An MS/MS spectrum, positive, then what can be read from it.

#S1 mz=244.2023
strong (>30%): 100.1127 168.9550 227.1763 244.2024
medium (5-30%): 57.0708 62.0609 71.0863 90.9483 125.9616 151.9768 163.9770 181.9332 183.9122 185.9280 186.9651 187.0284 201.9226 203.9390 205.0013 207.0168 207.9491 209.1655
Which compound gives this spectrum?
Tentative composition C12H26N3O2+. RT = 5.3 min

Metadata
Source given for the study: environmental samples
Method: amino acid targeted analysis
Material: fracking fluid
Study: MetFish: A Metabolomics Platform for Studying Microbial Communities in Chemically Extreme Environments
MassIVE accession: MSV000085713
